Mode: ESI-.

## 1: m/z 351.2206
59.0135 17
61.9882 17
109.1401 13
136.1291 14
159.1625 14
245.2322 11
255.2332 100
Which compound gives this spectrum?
Formula candidates: C17H35O5S- (score 0.20, explains 43%). RT 4.9 min. Energy setting: 30.

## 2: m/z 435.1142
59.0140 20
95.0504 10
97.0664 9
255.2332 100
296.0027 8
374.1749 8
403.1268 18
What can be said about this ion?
No confident match or formula. RT 4.9 min. Energy setting: 30.

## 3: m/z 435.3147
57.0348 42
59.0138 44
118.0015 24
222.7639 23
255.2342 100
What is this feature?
No annotation. The spectrum may be mixed. RT 5.0 min. Energy setting: 30.

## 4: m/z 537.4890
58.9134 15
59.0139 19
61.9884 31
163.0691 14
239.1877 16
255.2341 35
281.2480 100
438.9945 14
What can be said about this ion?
Tentative composition C34H65O4-. This scan alone may not settle the call. The spectrum may be mixed. RT 5.0 min. Energy setting: 30.

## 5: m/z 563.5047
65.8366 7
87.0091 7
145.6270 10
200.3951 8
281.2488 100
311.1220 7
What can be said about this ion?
The ion is C36H67O4-. RT 5.0 min. Energy setting: 30.
Peak assignments: 281.2488: C18H33O2-; 87.0091: C3H3O3-

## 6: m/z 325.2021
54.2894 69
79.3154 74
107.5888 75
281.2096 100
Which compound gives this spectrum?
Tentative composition C18H29O5-. Another ion of the same compound would help confirm this. The spectrum may be mixed. RT 5.0 min. Energy setting: 30.

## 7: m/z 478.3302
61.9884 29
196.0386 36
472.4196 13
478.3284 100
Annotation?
The ion is C24H49NO6P-. Likely class: Glycerophospholipids. This scan alone may not settle the call. RT 5.0 min. Energy setting: 30.
Peak assignments: 478.3284: C24H49NO6P- precursor; 196.0386: C5H11NO5P-

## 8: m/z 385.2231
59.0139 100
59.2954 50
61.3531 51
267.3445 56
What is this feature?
Tentative composition C20H33O7-. This scan alone may not settle the call. The spectrum may be mixed. RT 5.1 min. Energy setting: 30.

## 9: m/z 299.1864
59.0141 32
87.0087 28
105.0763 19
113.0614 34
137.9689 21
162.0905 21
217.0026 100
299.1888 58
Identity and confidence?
Not annotated. The spectrum may be mixed. RT 5.1 min. Energy setting: 30.

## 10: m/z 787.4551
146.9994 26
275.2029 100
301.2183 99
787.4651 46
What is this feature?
Tentative composition C44H68O10P-. RT 5.2 min. Energy setting: 30.

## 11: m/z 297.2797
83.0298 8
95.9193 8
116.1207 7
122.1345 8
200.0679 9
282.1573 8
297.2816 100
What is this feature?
Tentative composition C19H37O2-. The spectrum may be mixed. RT 5.3 min. Energy setting: 30.

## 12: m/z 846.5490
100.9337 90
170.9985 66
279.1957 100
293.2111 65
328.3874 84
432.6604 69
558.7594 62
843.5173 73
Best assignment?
Tentative composition C44H81NO12P-. Some main peaks are unassigned, so the spectrum may be mixed. RT 5.3 min. Energy setting: 30.

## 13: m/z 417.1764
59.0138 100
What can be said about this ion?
The ion is C19H29O10-. This scan alone may not settle the call. The spectrum may be mixed. RT 5.3 min. Energy setting: 30.
Peak assignments: 59.0138: C2H3O2-

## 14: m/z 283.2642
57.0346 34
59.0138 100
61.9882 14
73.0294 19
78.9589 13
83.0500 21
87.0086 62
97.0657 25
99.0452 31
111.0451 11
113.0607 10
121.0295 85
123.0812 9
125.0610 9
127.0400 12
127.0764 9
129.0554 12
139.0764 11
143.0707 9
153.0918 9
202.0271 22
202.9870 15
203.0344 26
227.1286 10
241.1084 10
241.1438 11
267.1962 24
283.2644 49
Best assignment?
Tentative composition C18H35O2-. RT 5.3 min. Energy setting: 30.

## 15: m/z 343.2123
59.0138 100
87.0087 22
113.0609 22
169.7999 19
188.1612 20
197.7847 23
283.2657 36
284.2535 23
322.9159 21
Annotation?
The ion is C18H31O6-. This scan alone may not settle the call. The spectrum may be mixed. RT 5.6 min. Energy setting: 30.
Peak assignments: 113.0609: C6H9O2-; 87.0087: C3H3O3-; 59.0138: C2H3O2-

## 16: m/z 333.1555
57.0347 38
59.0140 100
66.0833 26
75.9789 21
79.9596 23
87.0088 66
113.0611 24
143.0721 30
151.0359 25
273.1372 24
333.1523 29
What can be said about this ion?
Tentative composition C15H25O8-. RT 5.6 min. Energy setting: 30.
Peak assignments: 333.1523: C15H25O8- precursor; 143.0721: C7H11O3-; 113.0611: C6H9O2-; 87.0088: C3H3O3-; 59.0140: C2H3O2-; 57.0347: C3H5O-

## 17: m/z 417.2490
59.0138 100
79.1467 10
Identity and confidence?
The ion is C21H37O8-. This scan alone may not settle the call. The spectrum may be mixed. RT 5.7 min. Energy setting: 30.
Peak assignments: 59.0138: C2H3O2-

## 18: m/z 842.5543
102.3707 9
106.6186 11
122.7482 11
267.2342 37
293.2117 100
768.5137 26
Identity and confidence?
The ion is C45H81NO11P-. Likely class: Glycerophospholipids. RT 5.8 min. Energy setting: 30.
Peak assignments: 293.2117: C18H29O3-

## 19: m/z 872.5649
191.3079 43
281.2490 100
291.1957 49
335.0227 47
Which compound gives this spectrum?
C46H83NO12P-; most likely C46H84NO12P as [M-H]-. No structure assigned. Likely class: Glycerophospholipids. RT 5.8 min. Energy setting: 30.
Peak assignments: 291.1957: C18H27O3-; 281.2490: C18H33O2-

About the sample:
Organism or sample type: Caenorhabditis elegans
MS platform: Thermo Orbitrap ID-X Tribrid
Study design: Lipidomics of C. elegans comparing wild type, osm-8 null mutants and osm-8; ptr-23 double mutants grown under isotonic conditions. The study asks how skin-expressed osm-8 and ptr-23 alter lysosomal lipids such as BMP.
Method: negative mode lipidomics, C18
Medium: NGM plates with OP50, 51 mM NaCl
Time: day 1 adult
Genotype: osm-8(dr170) mutant
Material: whole worms (day 1 adults)
Title: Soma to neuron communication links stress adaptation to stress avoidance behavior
